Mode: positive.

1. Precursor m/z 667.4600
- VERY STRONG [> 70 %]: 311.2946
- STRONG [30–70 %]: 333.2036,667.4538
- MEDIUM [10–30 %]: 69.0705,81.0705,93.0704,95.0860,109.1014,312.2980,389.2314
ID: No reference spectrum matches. No formula scored well. Fragments with one fitting formula: 109.1014 C8H13+, 95.0860 C7H11+, 93.0704 C7H9+, 81.0705 C6H9+, 69.0705 C5H9+. RT 8.1 min.

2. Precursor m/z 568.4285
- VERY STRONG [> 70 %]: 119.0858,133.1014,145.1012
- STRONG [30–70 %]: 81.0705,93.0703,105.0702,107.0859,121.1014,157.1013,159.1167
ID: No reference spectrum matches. No formula scored well. Fragments with one fitting formula: 159.1167 C12H15+, 157.1013 C12H13+, 145.1012 C11H13+, 119.0858 C9H11+, 107.0859 C8H11+, 105.0702 C8H9+, 93.0703 C7H9+, 81.0705 C6H9+. RT 8.1 min.

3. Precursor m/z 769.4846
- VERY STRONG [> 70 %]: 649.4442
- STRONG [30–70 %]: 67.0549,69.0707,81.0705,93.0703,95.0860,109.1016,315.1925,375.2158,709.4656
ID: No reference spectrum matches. No formula scored well. Fragments with one fitting formula: 109.1016 C8H13+, 95.0860 C7H11+, 93.0703 C7H9+, 81.0705 C6H9+, 69.0707 C5H9+, 67.0549 C5H7+. RT 8.2 min.

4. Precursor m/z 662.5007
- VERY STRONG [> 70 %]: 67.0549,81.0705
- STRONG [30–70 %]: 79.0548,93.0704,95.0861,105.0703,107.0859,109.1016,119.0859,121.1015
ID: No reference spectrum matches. No formula scored well. Fragments with one fitting formula: 119.0859 C9H11+, 109.1016 C8H13+, 107.0859 C8H11+, 105.0703 C8H9+, 95.0861 C7H11+, 93.0704 C7H9+, 81.0705 C6H9+, 79.0548 C6H7+, 67.0549 C5H7+. RT 8.2 min.

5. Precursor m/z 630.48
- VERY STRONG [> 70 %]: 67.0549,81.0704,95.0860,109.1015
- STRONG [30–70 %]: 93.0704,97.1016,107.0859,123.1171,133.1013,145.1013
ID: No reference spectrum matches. No formula scored well. Fragments with one fitting formula: 145.1013 C11H13+, 123.1171 C9H15+, 109.1015 C8H13+, 107.0859 C8H11+, 97.1016 C7H13+, 95.0860 C7H11+, 93.0704 C7H9+, 81.0704 C6H9+, 67.0549 C5H7+. RT 8.2 min.

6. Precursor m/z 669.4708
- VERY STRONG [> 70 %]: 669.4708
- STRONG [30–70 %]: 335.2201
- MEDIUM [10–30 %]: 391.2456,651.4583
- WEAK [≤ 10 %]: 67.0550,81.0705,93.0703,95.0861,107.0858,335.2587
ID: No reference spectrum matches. No formula scored well. Fragments with one fitting formula: 107.0858 C8H11+, 95.0861 C7H11+, 93.0703 C7H9+, 81.0705 C6H9+, 67.0550 C5H7+. RT 8.2 min.

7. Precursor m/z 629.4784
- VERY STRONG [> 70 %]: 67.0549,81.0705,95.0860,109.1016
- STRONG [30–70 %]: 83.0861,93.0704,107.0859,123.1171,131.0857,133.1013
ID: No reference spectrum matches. No formula scored well. Fragments with one fitting formula: 131.0857 C10H11+, 123.1171 C9H15+, 109.1016 C8H13+, 107.0859 C8H11+, 95.0860 C7H11+, 93.0704 C7H9+, 83.0861 C6H11+, 81.0705 C6H9+, 67.0549 C5H7+. RT 8.2 min.

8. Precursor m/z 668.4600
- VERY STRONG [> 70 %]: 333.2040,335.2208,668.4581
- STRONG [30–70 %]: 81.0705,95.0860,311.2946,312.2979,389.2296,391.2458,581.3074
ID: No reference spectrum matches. No formula scored well. Fragments with one fitting formula: 95.0860 C7H11+, 81.0705 C6H9+. RT 8.2 min.

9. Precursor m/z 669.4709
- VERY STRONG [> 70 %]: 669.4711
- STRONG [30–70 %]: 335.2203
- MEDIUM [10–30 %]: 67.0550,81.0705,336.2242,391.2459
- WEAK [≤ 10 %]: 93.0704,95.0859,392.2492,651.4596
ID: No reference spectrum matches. No formula scored well. Fragments with one fitting formula: 95.0859 C7H11+, 93.0704 C7H9+, 81.0705 C6H9+, 67.0550 C5H7+. RT 8.2 min.

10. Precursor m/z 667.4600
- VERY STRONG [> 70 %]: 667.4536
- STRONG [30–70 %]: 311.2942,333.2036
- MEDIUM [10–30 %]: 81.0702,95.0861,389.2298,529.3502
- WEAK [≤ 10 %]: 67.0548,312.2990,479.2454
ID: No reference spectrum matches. No formula scored well. Fragments with one fitting formula: 95.0861 C7H11+, 81.0702 C6H9+, 67.0548 C5H7+. RT 8.2 min.

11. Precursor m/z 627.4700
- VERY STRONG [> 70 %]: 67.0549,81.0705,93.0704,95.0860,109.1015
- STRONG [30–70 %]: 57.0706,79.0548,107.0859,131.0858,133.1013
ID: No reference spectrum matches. No formula scored well. Fragments with one fitting formula: 131.0858 C10H11+, 109.1015 C8H13+, 107.0859 C8H11+, 95.0860 C7H11+, 93.0704 C7H9+, 81.0705 C6H9+, 79.0548 C6H7+, 67.0549 C5H7+, 57.0706 C4H9+. RT 8.2 min.

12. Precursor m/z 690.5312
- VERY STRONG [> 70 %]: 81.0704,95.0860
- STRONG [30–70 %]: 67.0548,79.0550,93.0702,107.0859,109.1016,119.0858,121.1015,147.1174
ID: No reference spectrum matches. No formula scored well. Fragments with one fitting formula: 147.1174 C11H15+, 119.0858 C9H11+, 109.1016 C8H13+, 107.0859 C8H11+, 95.0860 C7H11+, 93.0702 C7H9+, 81.0704 C6H9+, 79.0550 C6H7+, 67.0548 C5H7+. RT 8.2 min.

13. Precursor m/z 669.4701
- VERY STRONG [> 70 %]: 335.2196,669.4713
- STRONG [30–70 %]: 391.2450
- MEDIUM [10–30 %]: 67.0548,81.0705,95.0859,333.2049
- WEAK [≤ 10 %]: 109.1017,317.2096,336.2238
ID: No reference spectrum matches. No formula scored well. Fragments with one fitting formula: 109.1017 C8H13+, 95.0859 C7H11+, 81.0705 C6H9+, 67.0548 C5H7+. RT 8.2 min.

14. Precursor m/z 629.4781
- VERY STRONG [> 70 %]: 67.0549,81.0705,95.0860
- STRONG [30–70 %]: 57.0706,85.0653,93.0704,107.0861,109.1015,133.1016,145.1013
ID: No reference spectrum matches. No formula scored well. Fragments with one fitting formula: 145.1013 C11H13+, 109.1015 C8H13+, 107.0861 C8H11+, 95.0860 C7H11+, 93.0704 C7H9+, 85.0653 C5H9O+, 81.0705 C6H9+, 67.0549 C5H7+, 57.0706 C4H9+. RT 8.2 min.

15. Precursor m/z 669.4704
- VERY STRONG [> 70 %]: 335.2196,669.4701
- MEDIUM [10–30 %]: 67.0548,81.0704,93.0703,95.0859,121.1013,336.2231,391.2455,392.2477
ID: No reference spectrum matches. No formula scored well. Fragments with one fitting formula: 95.0859 C7H11+, 93.0703 C7H9+, 81.0704 C6H9+, 67.0548 C5H7+. RT 8.2 min.

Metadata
Species: Euphorbiaceae
Instrument: Q-Exactive Plus
Study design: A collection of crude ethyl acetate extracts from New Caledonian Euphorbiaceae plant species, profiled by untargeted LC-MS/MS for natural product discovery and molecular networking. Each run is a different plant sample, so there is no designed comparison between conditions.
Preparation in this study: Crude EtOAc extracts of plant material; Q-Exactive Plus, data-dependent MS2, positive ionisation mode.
Extract: ethyl acetate
Method: Q-Exactive Plus, ddMS2, positive mode
Setting: New Caledonia
Material: plant crude extract
Study: New Caledonian Euphorbiaceae part1
Keywords: euphorbiaceae, new-caledonia
MassIVE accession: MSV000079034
